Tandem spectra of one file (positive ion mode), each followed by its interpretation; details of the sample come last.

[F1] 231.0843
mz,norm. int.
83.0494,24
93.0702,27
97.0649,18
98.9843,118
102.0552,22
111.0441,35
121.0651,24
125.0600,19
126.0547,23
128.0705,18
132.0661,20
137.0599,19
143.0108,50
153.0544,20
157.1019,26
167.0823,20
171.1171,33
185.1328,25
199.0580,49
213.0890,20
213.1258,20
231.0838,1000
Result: Best ion formula, uncertain: C8H16NaO6+. A better scan would help confirm this. Estimated probability 0.89. tR 0.8 min.
Peaks:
- 83.0494 C5H7O+
- 93.0702 C7H9+
- 97.0649 C6H9O+
- 111.0441 C6H7O2+
- 121.0651 C8H9O+
- 125.0600 C7H9O2+
- 137.0599 C8H9O2+ (H7NaO4 lost)
- 153.0544 C8H9O3+ (H7NaO3 lost)
- 199.0580 C7H12NaO5+ (CH4O lost)
- 231.0838 C8H16NaO6+ (precursor)

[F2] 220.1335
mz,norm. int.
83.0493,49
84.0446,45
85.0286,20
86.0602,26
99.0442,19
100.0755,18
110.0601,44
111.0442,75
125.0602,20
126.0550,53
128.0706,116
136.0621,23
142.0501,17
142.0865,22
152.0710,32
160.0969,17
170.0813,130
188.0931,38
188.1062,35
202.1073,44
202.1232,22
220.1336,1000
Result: Likely formula C13H17NO2 ([M+H]+, ion C13H18NO2+). Estimated probability 0.78. tR 0.8 min.
Peaks:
- 83.0493 C5H7O+
- 84.0446 C4H6NO+
- 85.0286 C4H5O2+
- 86.0602 C4H8NO+
- 99.0442 C5H7O2+
- 100.0755 C5H10NO+
- 110.0601 C6H8NO+
- 111.0442 C6H7O2+
- 125.0602 C7H9O2+ (C6H9N lost)
- 126.0550 C6H8NO2+ (C7H10 lost)
- 128.0706 C6H10NO2+ (C7H8 lost)
- 142.0865 C7H12NO2+ (C6H6 lost)
- 152.0710 C8H10NO2+ (C5H8 lost)
- 188.1062 C12H14NO+ (CH4O lost)
- 202.1232 C13H16NO+ (H2O lost)
- 220.1336 C13H18NO2+ (precursor)

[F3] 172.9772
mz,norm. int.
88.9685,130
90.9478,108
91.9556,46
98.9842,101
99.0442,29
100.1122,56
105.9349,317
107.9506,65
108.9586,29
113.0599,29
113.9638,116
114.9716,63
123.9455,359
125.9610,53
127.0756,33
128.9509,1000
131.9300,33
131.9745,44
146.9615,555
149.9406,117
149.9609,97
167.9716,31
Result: Likely inorganic or metal-containing ion. Estimated probability 0.80. tR 0.8 min.

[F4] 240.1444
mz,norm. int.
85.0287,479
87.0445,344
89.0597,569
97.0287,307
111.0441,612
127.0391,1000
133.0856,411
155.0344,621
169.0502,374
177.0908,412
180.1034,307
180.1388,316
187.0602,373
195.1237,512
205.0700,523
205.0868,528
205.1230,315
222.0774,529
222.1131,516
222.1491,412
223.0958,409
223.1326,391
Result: Best ion formula, uncertain: C9H22NO6+. This spectrum alone may not be enough to confirm it. tR 0.8 min.

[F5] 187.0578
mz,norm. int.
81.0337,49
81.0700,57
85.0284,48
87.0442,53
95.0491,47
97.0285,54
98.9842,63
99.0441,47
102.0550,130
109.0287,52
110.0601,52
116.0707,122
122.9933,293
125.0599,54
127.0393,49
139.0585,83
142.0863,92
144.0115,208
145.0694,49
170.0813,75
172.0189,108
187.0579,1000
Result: The ion is C6H12NaO5+. A better scan would help confirm this. tR 0.9 min.

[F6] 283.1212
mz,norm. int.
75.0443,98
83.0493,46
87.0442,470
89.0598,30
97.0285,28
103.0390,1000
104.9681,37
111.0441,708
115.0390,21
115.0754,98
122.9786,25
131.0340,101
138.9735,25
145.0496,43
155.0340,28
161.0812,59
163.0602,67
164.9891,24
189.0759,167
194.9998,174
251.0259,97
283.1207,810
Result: Ranked ion formulas (unconfirmed): C11H23O6S+ (score 0.52, explains 79%). If right, neutral C11H22O6S, [M+H]+. If C11H23O6S+: peaks explained: 189.0759 C8H13O5+, 163.0602 C6H11O5+, 161.0812 C7H13O4+, 145.0496 C6H9O4+, 131.0340 C5H7O4+, 115.0754 C6H11O2+, 111.0441 C6H7O2+, 103.0390 C4H7O3+, 87.0442 C4H7O2+, 83.0493 C5H7O+, 75.0443 C3H7O2+. tR 0.9 min.

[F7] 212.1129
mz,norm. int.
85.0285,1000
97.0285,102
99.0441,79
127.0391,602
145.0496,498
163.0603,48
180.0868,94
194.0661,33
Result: Tentatively Methyl beta-galactoside, COC1OC(CO)C(O)C(O)C1O or a related isomer (C7H14O6, [M+NH4]+). Likely class: Organooxygen compounds. Estimated probability 0.50. tR 0.9 min.
Peaks:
- 85.0285 C4H5O2+
- 97.0285 C5H5O2+
- 99.0441 C5H7O2+
- 127.0391 C6H7O3+ (CH11NO3 lost)
- 145.0496 C6H9O4+ (CH9NO2 lost)
- 163.0603 C6H11O5+ (CH7NO lost)
- 180.0868 C6H14NO5+ (CH4O lost)
Chance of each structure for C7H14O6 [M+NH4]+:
- Methyl beta-galactoside, COC1OC(CO)C(O)C(O)C1O 50%
- 1-(5-hydroxy-4-methoxy-1,3-dioxan-2-yl)ethane-1,2-diol, COC1OC(C(O)CO)OCC1O 11%
- none of these 39%

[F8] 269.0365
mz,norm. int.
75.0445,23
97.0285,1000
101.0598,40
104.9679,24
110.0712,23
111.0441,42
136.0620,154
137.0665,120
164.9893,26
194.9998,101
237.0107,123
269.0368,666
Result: Ranked ion formulas (unconfirmed): C16H10ClO2+ (score 0.42, explains 62%). Precursor loses CH4O to 237.0107. tR 0.9 min.

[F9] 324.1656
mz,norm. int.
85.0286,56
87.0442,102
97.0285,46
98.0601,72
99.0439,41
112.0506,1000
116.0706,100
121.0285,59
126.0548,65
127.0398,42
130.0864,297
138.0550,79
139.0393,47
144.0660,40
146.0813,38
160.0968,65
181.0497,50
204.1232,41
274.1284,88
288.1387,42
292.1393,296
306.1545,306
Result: Likely formula C13H25NO8 ([M+H]+, ion C13H26NO8+). A better scan would help confirm this. Estimated probability 0.89. tR 0.9 min.
Peaks:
- 85.0286 C4H5O2+
- 87.0442 C4H7O2+
- 97.0285 C5H5O2+
- 98.0601 C5H8NO+
- 99.0439 C5H7O2+
- 116.0706 C5H10NO2+
- 121.0285 C7H5O2+
- 126.0548 C6H8NO2+
- 127.0398 C6H7O3+
- 130.0864 C6H12NO2+
- 138.0550 C7H8NO2+
- 139.0393 C7H7O3+
- 160.0968 C7H14NO3+
- 204.1232 C9H18NO4+
- 274.1284 C12H20NO6+ (CH6O2 lost)
- 292.1393 C12H22NO7+ (CH4O lost)
- 306.1545 C13H24NO7+ (H2O lost)

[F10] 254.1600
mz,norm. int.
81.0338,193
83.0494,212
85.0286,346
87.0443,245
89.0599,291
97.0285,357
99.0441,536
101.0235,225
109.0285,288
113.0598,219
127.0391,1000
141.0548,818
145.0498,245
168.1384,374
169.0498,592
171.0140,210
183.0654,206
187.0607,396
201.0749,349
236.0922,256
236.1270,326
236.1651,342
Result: Likely formula C10H20O6 ([M+NH4]+, ion C10H24NO6+). A better scan would help confirm this. Estimated probability 0.86. tR 0.9 min.
Peaks:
- 81.0338 C5H5O+
- 83.0494 C5H7O+
- 85.0286 C4H5O2+
- 87.0443 C4H7O2+
- 89.0599 C4H9O2+
- 97.0285 C5H5O2+
- 99.0441 C5H7O2+
- 101.0235 C4H5O3+
- 109.0285 C6H5O2+
- 113.0598 C6H9O2+
- 127.0391 C6H7O3+
- 141.0548 C7H9O3+

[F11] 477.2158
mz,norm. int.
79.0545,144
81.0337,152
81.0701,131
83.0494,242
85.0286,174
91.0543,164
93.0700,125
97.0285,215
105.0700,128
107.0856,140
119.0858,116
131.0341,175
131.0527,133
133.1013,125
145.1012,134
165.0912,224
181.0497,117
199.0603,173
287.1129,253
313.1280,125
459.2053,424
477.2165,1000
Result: Ranked ion formulas (unconfirmed): C22H39O7P2+ (score 0.52, explains 96%); C22H37O9S+ (score 0.12, explains 100%). If right, neutral C22H38O7P2, [M+H]+. If C22H39O7P2+: peaks explained: 459.2053 C22H37O6P2+, 181.0497 C9H9O4+, 165.0912 C10H13O2+, 145.1012 C11H13+, 133.1013 C10H13+, 131.0341 C5H7O4+, 119.0858 C9H11+, 107.0856 C8H11+, 105.0700 C8H9+, 97.0285 C5H5O2+, 93.0700 C7H9+, 91.0543 C7H7+, 85.0286 C4H5O2+, 83.0494 C5H7O+, 81.0701 C6H9+, 81.0337 C5H5O+, 79.0545 C6H7+. Precursor loses H2O to 459.2053. tR 0.9 min.

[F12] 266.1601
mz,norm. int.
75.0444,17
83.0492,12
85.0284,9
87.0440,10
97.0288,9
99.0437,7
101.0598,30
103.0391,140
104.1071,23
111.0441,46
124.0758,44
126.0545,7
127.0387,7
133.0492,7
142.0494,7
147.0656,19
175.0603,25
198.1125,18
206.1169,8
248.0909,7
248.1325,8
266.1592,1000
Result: Likely formula C11H24NO6 ([M]+, ion C11H24NO6+). Estimated probability 0.72. tR 1.0 min.
Peaks:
- 75.0444 C3H7O2+
- 83.0492 C5H7O+
- 85.0284 C4H5O2+
- 87.0440 C4H7O2+
- 97.0288 C5H5O2+
- 99.0437 C5H7O2+
- 101.0598 C5H9O2+
- 103.0391 C4H7O3+
- 104.1071 C5H14NO+
- 111.0441 C6H7O2+
- 124.0758 C7H10NO+
- 126.0545 C6H8NO2+
- 127.0387 C6H7O3+
- 133.0492 C5H9O4+
- 142.0494 C6H8NO3+
- 147.0656 C6H11O4+
- 198.1125 C10H16NO3+ (CH8O3 lost)
- 266.1592 C11H24NO6+ (precursor)
Chance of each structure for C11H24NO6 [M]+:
- C[N+](C)(C)CCOC1OC(CO)C(O)C(O)C1O 10%
- none of these 90%

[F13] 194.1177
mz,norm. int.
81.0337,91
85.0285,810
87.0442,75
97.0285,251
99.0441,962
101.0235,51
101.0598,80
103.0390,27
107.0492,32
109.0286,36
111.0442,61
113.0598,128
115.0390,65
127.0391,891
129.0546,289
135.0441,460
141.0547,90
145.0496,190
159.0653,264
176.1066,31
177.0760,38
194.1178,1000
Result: Precursor loses C3H9N to 135.0441. By mass alone: 113.0598 C6H9O2+, 111.0442 C6H7O2+, 101.0598 C5H9O2+, 99.0441 C5H7O2+, 97.0285 C5H5O2+, 87.0442 C4H7O2+, 85.0285 C4H5O2+, 81.0337 C5H5O+. tR 1.0 min.

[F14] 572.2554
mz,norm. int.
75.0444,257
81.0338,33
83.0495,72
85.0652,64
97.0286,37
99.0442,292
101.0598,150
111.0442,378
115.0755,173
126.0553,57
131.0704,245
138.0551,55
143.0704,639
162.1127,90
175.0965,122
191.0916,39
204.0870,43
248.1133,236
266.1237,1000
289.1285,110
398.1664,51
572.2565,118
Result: Best ion formula, uncertain: C23H42NO15+. Estimated probability 0.67. tR 1.0 min.
Peaks:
- 75.0444 C3H7O2+
- 83.0495 C5H7O+
- 85.0652 C5H9O+
- 99.0442 C5H7O2+
- 101.0598 C5H9O2+
- 111.0442 C6H7O2+
- 115.0755 C6H11O2+
- 126.0553 C6H8NO2+
- 131.0704 C6H11O3+
- 138.0551 C7H8NO2+
- 143.0704 C7H11O3+
- 162.1127 C7H16NO3+
- 175.0965 C8H15O4+
- 204.0870 C8H14NO5+
- 248.1133 C10H18NO6+
- 266.1237 C10H20NO7+
- 289.1285 C13H21O7+
- 398.1664 C15H28NO11+
- 572.2565 C23H42NO15+ (precursor)

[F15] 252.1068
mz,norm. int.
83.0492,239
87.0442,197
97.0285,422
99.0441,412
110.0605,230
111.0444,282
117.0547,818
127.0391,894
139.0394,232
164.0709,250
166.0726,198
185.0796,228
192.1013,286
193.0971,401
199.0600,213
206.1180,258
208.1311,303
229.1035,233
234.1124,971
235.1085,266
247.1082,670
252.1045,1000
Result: By mass alone: 117.0547 C5H9O3+, 111.0444 C6H7O2+, 110.0605 C6H8NO+, 99.0441 C5H7O2+, 97.0285 C5H5O2+, 87.0442 C4H7O2+, 83.0492 C5H7O+. tR 1.0 min.

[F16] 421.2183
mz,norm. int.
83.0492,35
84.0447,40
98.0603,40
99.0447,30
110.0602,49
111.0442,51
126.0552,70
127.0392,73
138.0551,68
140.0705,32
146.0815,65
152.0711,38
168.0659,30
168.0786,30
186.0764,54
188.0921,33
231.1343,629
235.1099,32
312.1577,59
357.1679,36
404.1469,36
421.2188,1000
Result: Ranked ion formulas (unconfirmed): C18H33N2O9+ (score 0.61, explains 85%). If C18H33N2O9+: assigned ions: 231.1343 C10H19N2O4+, 188.0921 C8H14NO4+, 186.0764 C8H12NO4+, 168.0659 C8H10NO3+, 152.0711 C8H10NO2+, 146.0815 C6H12NO3+, 140.0705 C7H10NO2+, 138.0551 C7H8NO2+, 127.0392 C6H7O3+, 126.0552 C6H8NO2+, 111.0442 C6H7O2+, 110.0602 C6H8NO+, 99.0447 C5H7O2+, 98.0603 C5H8NO+, 84.0447 C4H6NO+, 83.0492 C5H7O+. tR 1.0 min.

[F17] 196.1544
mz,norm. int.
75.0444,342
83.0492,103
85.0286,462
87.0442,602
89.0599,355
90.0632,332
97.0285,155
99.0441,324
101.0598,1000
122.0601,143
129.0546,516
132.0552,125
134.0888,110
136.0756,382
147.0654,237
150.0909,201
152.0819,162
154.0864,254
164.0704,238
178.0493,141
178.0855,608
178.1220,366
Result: Best ion formula, uncertain: C8H22NO4+. tR 1.0 min.

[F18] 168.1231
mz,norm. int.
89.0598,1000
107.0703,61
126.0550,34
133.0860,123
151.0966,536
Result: [M+NH4]+ of C6H14O4, probably Triethylene glycol, OCCOCCOCCO. Estimated probability 0.81. tR 1.0 min.
Peaks:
- 89.0598 C4H9O2+ from *CCOCCO
- 107.0703 C4H11O3+ from *OCCOCCO
- 133.0860 C6H13O3+ (H2O + NH3 lost)
- 151.0966 C6H15O4+ (NH3 lost)
Chance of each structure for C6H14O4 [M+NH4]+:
- Triethylene glycol, OCCOCCOCCO 81%
- none of these 19%

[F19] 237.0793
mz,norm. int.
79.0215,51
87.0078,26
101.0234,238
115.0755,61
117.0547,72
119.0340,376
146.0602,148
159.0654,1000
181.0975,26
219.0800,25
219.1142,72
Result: Ranked ion formulas (unconfirmed): C9H17O5S+ (score 0.66, explains 72%). If right, neutral C9H16O5S, [M+H]+. If C9H17O5S+: main product ions: 159.0654 C7H11O4+, 119.0340 C4H7O4+, 117.0547 C5H9O3+, 115.0755 C6H11O2+, 101.0234 C4H5O3+, 79.0215 C2H7OS+. tR 1.1 min.

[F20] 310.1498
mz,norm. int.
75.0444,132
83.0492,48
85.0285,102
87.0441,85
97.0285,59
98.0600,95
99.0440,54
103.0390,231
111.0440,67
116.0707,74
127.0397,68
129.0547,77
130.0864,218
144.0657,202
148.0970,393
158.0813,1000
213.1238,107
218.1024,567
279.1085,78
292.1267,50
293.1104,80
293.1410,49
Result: Likely formula C12H23NO8 ([M+H]+, ion C12H24NO8+). Estimated probability 0.89. tR 1.1 min.
Peaks:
- 75.0444 C3H7O2+
- 83.0492 C5H7O+
- 85.0285 C4H5O2+
- 87.0441 C4H7O2+
- 97.0285 C5H5O2+
- 98.0600 C5H8NO+
- 99.0440 C5H7O2+
- 103.0390 C4H7O3+
- 111.0440 C6H7O2+
- 116.0707 C5H10NO2+
- 127.0397 C6H7O3+
- 129.0547 C6H9O3+
- 130.0864 C6H12NO2+
- 144.0657 C6H10NO3+
- 148.0970 C6H14NO3+
- 158.0813 C7H12NO3+
- 218.1024 C9H16NO5+ (C3H8O3 lost)
- 279.1085 C11H19O8+ (CH5N lost)
Chance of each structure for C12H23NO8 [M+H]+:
- COC1OC(CC2(CO)NCC(O)C2O)C(O)C(O)C1O 7%
- COC1OC(CN2CC(O)C(O)C2CO)C(O)C(O)C1O 5%
- none of these 88%

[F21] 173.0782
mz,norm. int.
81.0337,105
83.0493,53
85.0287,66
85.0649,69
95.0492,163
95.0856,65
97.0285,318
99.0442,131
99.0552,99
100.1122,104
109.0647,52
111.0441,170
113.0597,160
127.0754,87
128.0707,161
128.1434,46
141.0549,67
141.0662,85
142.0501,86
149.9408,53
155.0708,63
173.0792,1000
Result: Best ion formula, uncertain: C6H14NaO4+. A better scan would help confirm this. tR 1.1 min.

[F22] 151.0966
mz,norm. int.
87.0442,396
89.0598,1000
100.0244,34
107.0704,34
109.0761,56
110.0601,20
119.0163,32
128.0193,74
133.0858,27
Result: [M+H]+ of C6H14O4, probably Triethylene glycol, OCCOCCOCCO. Likely class: Organooxygen compounds. Estimated probability 0.78. tR 1.1 min.
Peaks:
- 87.0442 C4H7O2+ (C2H8O2 lost)
- 89.0598 C4H9O2+ from *CCOCCO
Chance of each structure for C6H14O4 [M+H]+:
- Triethylene glycol, OCCOCCOCCO 78%
- none of these 22%

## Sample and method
Mass spectrometer: Q Exactive
Study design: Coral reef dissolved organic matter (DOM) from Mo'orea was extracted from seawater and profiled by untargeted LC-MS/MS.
Method: Q Exactive LC-MS/MS, PPL extract
Run type: standard
Study: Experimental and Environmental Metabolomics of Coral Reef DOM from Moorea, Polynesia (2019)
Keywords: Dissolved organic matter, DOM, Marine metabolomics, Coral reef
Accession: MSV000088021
